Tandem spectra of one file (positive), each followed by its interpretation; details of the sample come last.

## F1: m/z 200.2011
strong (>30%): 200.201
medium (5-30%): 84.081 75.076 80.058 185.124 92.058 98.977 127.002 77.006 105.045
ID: Ion formula probably C12H26NO+. Elutes at 3.7 min.

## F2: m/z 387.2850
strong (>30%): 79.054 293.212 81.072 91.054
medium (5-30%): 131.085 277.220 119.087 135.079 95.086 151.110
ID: Ion formula probably C25H39O3+. This scan alone may not settle the call. (p = 0.66). Elutes at 3.6 min.
Peak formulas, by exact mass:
- 79.054 = C6H7+
- 91.054 = C7H7+
- 95.086 = C7H11+
- 119.087 = C9H11+
- 131.085 = C10H11+
- 135.079 = C9H11O+
- 151.110 = C10H15O+
- 293.212 = C18H29O3+ (loss of C7H10)

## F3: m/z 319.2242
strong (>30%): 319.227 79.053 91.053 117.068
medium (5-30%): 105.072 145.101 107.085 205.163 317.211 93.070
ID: Ion formula probably C20H31O3+. Elutes at 3.7 min.

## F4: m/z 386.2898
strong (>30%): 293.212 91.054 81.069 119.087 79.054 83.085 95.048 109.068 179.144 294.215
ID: Ion formula probably C21H40NO5+. (p = 0.76). Elutes at 3.7 min.
Peak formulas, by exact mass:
- 79.054 = C6H7+
- 81.069 = C6H9+
- 83.085 = C6H11+
- 91.054 = C7H7+
- 95.048 = C6H7O+
- 119.087 = C9H11+
- 179.144 = C12H19O+
- 293.212 = C18H29O3+ (loss of C3H11NO2)

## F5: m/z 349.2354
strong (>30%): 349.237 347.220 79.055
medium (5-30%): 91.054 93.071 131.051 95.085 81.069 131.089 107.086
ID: Ion formula probably C19H34NaO4+. This ion alone may not settle the call. Elutes at 3.9 min.

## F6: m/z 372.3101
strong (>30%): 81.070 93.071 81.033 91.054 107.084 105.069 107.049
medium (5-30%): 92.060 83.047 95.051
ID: Ion formula probably C21H42NO4+. This scan alone may not settle the call. (p = 0.84). Elutes at 3.7 min.
Peak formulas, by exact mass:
- 81.033 = C5H5O+
- 81.070 = C6H9+
- 83.047 = C5H7O+
- 91.054 = C7H7+
- 93.071 = C7H9+
- 105.069 = C8H9+
- 107.049 = C7H7O+
- 107.084 = C8H11+

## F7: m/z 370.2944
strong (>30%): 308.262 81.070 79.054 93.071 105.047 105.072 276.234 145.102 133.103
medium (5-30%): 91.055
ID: Ion formula probably C21H40NO4+. Elutes at 3.7 min.

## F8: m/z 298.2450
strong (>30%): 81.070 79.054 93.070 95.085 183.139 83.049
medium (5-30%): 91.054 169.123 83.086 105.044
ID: Ion formula probably C18H33O3+. The selected precursor is its M+1 isotope peak. (p = 0.84). Elutes at 3.7 min.

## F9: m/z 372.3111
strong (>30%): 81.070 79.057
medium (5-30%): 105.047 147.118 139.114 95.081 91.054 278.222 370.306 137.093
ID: Ion formula probably C21H42NO4+. Some main peaks are unassigned, so the spectrum may be mixed. Elutes at 4.0 min.

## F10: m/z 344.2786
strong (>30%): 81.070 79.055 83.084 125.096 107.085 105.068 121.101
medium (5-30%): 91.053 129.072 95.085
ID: Likely formula C19H34O4 ([M+NH4]+, ion C19H38NO4+). (p = 0.86). Elutes at 4.0 min.
Peak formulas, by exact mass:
- 79.055 = C6H7+
- 81.070 = C6H9+
- 91.053 = C7H7+
- 95.085 = C7H11+
- 107.085 = C8H11+
- 121.101 = C9H13+
- 125.096 = C8H13O+

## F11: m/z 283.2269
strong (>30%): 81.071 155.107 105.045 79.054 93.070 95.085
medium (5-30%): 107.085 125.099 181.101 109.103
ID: Ion formula probably C17H31O3+. (p = 0.87). Elutes at 3.8 min.
Peak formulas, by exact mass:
- 79.054 = C6H7+
- 81.071 = C6H9+
- 93.070 = C7H9+
- 95.085 = C7H11+
- 107.085 = C8H11+
- 109.103 = C8H13+
- 155.107 = C9H15O2+

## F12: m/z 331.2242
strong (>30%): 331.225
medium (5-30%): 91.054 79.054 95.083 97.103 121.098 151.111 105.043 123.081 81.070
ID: Ion formula probably C21H31O3+. This scan alone may not settle the call. Elutes at 3.9 min.

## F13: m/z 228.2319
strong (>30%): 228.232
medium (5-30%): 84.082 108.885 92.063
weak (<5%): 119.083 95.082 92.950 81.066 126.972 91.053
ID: Ion formula probably C14H30NO+. Elutes at 4.0 min.

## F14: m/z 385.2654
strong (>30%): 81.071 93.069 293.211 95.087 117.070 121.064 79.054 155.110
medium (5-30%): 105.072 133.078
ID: Low-mass fragments fit 117.070 C9H9+, 95.087 C7H11+, 81.071 C6H9+. Elutes at 3.8 min.

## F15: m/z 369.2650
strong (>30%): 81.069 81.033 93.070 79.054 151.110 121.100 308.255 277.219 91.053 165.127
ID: Ion formula probably C21H37O5+. This scan alone may not settle the call. (p = 0.64). Elutes at 4.0 min.
Peak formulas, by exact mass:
- 79.054 = C6H7+
- 81.033 = C5H5O+
- 81.069 = C6H9+
- 91.053 = C7H7+
- 93.070 = C7H9+
- 121.100 = C9H13+
- 151.110 = C10H15O+
- 165.127 = C11H17O+

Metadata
Organism or sample type: Mus musculus
Instrument: maXis
Sample: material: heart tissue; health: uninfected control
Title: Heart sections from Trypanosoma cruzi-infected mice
